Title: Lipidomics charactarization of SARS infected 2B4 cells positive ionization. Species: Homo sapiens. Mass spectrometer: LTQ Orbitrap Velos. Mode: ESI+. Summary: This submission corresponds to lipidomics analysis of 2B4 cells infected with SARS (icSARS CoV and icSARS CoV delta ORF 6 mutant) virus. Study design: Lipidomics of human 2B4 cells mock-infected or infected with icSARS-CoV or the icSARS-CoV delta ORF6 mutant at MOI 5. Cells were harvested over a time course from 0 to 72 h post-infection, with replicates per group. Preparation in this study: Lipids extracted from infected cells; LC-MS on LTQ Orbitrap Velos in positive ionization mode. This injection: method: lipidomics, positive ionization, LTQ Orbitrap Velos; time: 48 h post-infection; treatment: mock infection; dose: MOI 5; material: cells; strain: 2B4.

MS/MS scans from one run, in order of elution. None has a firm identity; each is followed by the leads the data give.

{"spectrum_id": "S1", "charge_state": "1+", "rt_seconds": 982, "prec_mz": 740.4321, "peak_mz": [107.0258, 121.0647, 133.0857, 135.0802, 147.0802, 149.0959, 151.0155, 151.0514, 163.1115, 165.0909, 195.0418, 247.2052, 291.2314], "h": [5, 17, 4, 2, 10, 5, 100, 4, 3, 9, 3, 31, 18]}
Low-mass fragments fit 121.0647 C8H9O+. Ranked ion formulas (unconfirmed): C35H67NO13P+ (score 0.29, explains 100%); C40H63NNaO10+ (score 0.11, explains 96%).

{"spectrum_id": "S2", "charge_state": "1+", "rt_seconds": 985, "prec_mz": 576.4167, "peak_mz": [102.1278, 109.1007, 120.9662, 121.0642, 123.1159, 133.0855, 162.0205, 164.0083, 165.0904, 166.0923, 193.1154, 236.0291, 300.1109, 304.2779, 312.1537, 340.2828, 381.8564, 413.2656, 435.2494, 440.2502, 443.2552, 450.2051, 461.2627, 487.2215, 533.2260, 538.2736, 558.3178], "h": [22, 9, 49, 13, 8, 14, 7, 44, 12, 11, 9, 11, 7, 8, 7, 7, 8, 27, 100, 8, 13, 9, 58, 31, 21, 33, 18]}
Low-mass fragments fit 133.0855 C6H13O3+, 109.1007 C8H13+, 102.1278 C6H16N+.

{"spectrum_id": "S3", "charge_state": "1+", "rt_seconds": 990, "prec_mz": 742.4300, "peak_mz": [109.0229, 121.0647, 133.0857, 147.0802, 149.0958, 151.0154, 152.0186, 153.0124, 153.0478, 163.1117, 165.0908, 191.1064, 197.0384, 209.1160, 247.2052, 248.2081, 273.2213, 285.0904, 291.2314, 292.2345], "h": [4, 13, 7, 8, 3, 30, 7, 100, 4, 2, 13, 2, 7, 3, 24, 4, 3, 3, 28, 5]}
Low-mass fragments fit 133.0857 C6H13O3+, 121.0647 C8H9O+.

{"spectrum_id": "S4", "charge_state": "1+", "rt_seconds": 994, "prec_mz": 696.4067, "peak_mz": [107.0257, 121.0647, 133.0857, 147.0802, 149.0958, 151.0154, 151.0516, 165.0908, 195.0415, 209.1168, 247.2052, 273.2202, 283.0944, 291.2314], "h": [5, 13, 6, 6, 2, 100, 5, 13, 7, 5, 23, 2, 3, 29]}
Low-mass fragments fit 133.0857 C6H13O3+, 121.0647 C8H9O+. Ranked ion formulas (unconfirmed): C33H63NO12P+ (score 0.41, explains 98%).

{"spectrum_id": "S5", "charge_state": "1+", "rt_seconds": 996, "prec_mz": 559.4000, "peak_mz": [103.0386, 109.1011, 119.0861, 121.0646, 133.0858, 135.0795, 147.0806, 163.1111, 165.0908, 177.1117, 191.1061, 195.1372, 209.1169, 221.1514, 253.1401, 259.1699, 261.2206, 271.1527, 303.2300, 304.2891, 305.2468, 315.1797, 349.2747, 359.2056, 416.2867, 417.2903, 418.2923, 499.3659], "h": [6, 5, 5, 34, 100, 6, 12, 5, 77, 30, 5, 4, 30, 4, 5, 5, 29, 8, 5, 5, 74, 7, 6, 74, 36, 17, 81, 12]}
Low-mass fragments fit 133.0858 C6H13O3+, 121.0646 C8H9O+, 103.0386 C4H7O3+.

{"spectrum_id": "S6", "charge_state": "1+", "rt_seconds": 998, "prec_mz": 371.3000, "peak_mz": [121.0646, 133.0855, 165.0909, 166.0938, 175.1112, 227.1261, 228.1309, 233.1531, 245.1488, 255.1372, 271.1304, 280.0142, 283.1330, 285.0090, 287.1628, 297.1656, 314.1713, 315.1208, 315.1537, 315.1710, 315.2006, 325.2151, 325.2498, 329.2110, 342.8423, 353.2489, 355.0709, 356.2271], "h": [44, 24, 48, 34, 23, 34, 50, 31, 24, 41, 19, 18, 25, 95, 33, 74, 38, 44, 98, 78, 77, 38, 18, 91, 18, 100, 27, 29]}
Low-mass fragments fit 133.0855 C6H13O3+, 121.0646 C8H9O+.

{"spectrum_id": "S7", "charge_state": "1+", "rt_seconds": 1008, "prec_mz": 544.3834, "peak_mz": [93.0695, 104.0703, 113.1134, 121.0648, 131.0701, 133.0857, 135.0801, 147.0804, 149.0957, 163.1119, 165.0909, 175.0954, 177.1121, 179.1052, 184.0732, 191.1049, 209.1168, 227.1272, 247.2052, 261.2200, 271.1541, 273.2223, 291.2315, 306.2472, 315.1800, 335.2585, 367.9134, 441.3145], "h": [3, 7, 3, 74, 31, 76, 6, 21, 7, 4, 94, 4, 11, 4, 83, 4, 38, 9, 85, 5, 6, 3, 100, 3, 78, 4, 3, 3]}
Low-mass fragments fit 149.0957 C10H13O+, 133.0857 C6H13O3+, 131.0701 C6H11O3+, 121.0648 C8H9O+, 104.0703 C4H10NO2+. Ranked ion formulas (unconfirmed): C29H54NO8+ (score 0.81, explains 94%).

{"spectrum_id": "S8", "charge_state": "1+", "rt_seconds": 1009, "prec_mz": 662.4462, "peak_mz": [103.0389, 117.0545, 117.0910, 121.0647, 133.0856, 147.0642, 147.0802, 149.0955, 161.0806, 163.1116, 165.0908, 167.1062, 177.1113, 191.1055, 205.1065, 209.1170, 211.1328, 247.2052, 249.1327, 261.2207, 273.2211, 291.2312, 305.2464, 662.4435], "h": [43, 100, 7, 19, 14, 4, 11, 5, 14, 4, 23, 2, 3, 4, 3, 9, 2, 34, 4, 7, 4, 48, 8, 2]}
Tentatively CCCCCCCCCc1ccc(OCCOCCOCCOCCOCCOCCOCCOCCOCC(=O)OC)cc1 or a related isomer (C34H60O11, [M+NH4]+). Class: Phenol ethers. Confidence 0.52.
Candidates for C34H60O11 [M+NH4]+, with the chance of each: CCCCCCCCCc1ccc(OCCOCCOCCOCCOCCOCCOCCOCCOCC(=O)OC)cc1 0.41 | CCCCCCCCCc1ccc(OCCOCCOCCOCCOCCOCCOCCOCCOCCC(=O)O)cc1 0.17 | other 0.42
